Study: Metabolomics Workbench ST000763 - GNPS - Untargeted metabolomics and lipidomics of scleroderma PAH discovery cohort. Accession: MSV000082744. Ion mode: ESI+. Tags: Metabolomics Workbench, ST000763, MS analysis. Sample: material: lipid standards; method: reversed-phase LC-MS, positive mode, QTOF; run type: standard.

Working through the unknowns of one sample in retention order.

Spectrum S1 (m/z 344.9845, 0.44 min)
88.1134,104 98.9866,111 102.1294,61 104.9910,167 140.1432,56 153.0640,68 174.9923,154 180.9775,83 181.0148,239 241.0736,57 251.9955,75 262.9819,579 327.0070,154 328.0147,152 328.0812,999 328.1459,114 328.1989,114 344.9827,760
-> By mass alone: 140.1432 C9H18N+, 88.1134 C5H14N+.

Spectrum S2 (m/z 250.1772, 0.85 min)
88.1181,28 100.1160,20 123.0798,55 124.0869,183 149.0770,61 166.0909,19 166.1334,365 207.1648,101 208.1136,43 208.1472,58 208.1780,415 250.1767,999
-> Composition C13H25NNaO2+; not identified further. Another ion of the same compound would help confirm this.

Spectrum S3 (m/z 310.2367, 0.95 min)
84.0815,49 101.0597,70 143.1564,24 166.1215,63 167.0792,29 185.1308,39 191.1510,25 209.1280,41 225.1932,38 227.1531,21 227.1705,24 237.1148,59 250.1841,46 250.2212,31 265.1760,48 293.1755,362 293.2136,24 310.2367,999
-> Ion formula probably C16H33NNaO3+. Another ion of the same compound would help confirm this.

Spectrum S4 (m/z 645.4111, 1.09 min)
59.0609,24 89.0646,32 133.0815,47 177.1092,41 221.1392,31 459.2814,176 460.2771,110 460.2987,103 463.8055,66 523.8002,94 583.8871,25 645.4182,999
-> Composition C36H57N2O8+; not identified further. Another ion of the same compound would help confirm this.

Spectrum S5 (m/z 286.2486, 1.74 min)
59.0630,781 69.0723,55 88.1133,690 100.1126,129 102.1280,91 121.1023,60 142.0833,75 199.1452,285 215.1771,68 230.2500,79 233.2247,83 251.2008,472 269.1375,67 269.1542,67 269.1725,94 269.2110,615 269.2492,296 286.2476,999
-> By mass alone: 102.1280 C6H16N+, 100.1126 C6H14N+, 88.1133 C5H14N+.

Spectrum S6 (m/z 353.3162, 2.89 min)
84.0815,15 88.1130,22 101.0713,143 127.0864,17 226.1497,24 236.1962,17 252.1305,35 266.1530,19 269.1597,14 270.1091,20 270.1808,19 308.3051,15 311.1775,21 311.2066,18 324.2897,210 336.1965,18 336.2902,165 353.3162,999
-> Precursor loses NH3 to 336.2902. Candidate ion formulas, none certain: C21H41N2O2+ 0.96. If right, neutral C21H40N2O2, [M+H]+. Under C21H41N2O2+: fragments: 336.2902 C21H38NO2+, 324.2897 C20H38NO2+, 127.0864 C6H11N2O+, 101.0713 C4H9N2O+, 88.1130 C5H14N+, 84.0815 C5H10N+.

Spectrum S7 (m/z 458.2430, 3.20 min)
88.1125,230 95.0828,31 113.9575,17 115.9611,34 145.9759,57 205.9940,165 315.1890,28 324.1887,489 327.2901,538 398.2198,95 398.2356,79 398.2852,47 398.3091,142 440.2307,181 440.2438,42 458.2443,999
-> Precursor loses H2O to 440.2307. By mass alone: 88.1125 C5H14N+.

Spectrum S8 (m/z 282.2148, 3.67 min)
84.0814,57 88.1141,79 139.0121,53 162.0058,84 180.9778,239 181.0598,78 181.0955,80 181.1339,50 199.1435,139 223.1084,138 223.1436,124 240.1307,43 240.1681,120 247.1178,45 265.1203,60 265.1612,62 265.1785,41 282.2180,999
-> Precursor loses C3H6 to 240.1681. By mass alone: 84.0814 C5H10N+.

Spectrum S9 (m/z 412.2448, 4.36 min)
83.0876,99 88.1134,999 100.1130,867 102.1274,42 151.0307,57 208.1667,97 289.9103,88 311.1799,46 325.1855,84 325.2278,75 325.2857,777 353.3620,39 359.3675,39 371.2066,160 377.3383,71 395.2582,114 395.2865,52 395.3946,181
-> By mass alone: 100.1130 C6H14N+, 88.1134 C5H14N+.

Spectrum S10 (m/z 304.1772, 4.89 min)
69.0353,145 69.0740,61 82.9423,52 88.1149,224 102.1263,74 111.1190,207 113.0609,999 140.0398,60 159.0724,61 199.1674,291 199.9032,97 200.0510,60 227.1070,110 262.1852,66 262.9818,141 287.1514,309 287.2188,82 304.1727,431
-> Ion formula probably C14H26NO6+. The call may need more than this one scan. Estimated probability 0.73.
Structure candidates for C14H22O6 [M+NH4]+, most likely first: C=C(C)C(=O)OCCOCCOCCOC(=O)C(=C)C 0.33; not listed 0.67
Assigned peaks: m/z 113.0609 C6H9O2+; m/z 287.1514 C14H23O6+; m/z 304.1727 C14H26NO6+ precursor

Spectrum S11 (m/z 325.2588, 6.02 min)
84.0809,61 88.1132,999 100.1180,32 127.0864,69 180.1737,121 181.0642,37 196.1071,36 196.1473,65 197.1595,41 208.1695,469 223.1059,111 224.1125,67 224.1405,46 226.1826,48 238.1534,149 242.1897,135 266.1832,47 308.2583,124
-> By mass alone: 88.1132 C5H14N+, 84.0809 C5H10N+. Candidate ion formulas, none certain: C17H33N4O2+ 0.14.

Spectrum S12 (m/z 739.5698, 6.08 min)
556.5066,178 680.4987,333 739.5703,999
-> Ion C40H81N2NaO6P+, likely [M+Na]+ of C40H81N2O6P; structure open. Likely class: Sphingolipids. Estimated probability 0.89.
Assigned peaks: m/z 680.4987 C37H72NNaO6P+; m/z 739.5703 C40H81N2NaO6P+ precursor

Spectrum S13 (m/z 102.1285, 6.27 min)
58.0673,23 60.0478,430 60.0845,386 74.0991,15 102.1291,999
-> Ion formula probably C6H16N+.

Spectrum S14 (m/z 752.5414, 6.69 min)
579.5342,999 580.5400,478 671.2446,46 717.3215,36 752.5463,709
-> Candidate ion formulas, none certain: C39H79NO10P+ 0.19.

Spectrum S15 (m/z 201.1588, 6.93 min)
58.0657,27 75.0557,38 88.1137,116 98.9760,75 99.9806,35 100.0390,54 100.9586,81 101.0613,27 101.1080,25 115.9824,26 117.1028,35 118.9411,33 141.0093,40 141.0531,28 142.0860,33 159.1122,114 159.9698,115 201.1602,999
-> Precursor loses C3H6 to 159.1122, C3H9N to 142.0860. By mass alone: 117.1028 C5H13N2O+, 101.1080 C5H13N2+, 100.0390 C4H6NO2+, 75.0557 C2H7N2O+, 58.0657 C3H8N+.

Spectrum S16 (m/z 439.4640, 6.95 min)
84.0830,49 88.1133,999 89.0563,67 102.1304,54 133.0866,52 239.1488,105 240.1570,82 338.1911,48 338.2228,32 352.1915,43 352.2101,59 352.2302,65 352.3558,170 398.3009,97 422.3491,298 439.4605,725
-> By mass alone: 133.0866 C6H13O3+, 88.1133 C5H14N+.

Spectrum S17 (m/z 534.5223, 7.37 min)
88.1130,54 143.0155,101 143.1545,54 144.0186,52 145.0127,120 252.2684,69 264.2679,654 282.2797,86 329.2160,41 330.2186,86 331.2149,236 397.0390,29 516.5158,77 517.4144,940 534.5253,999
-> Composition C35H68NO2+; not identified further.

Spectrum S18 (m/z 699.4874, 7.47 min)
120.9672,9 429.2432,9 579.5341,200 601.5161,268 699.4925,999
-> Ion C37H73NaO8P+, likely [M+Na]+ of C37H73O8P; structure open. Likely class: Glycerophospholipids. Estimated probability 0.80.
Assigned peaks: m/z 579.5341 C35H72NaO4+; m/z 601.5161 C37H70NaO4+; m/z 699.4925 C37H73NaO8P+ precursor

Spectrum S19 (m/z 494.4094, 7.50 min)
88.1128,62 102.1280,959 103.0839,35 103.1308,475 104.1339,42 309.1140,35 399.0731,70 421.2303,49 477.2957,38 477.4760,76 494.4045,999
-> By mass alone: 102.1280 C6H16N+, 88.1128 C5H14N+.

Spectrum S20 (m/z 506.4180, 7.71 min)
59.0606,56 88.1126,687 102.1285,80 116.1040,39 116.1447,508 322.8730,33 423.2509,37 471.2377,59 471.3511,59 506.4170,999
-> By mass alone: 116.1447 C7H18N+, 102.1285 C6H16N+, 88.1126 C5H14N+, 59.0606 C2H7N2+. Candidate ion formulas, none certain: C31H56NO4+ 0.27.

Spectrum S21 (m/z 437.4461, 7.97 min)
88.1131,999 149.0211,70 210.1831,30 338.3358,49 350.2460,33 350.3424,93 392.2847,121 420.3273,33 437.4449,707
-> By mass alone: 88.1131 C5H14N+. Candidate ion formulas, none certain: C28H57N2O+ 0.30.

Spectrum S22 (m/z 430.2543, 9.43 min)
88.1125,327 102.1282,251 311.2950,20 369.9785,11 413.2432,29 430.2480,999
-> By mass alone: 102.1282 C6H16N+, 88.1125 C5H14N+. Candidate ion formulas, none certain: C20H36N3O7+ 0.08.

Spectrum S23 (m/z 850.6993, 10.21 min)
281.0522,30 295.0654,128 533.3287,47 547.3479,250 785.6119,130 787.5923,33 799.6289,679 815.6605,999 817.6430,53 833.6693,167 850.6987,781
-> Precursor loses NH3 to 833.6693, H2O + NH3 to 815.6605.

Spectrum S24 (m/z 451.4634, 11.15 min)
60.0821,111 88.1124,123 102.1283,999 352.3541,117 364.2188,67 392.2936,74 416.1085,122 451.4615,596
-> By mass alone: 102.1283 C6H16N+, 88.1124 C5H14N+, 60.0821 C3H10N+. Candidate ion formulas, none certain: C29H59N2O+ 0.42.

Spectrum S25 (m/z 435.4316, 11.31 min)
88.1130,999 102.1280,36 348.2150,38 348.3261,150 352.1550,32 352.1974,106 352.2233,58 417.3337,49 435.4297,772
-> Ion formula probably C28H55N2O+. Estimated probability 0.84.
Assigned peaks: m/z 88.1130 C5H14N+; m/z 348.3261 C23H42NO+; m/z 435.4297 C28H55N2O+ precursor
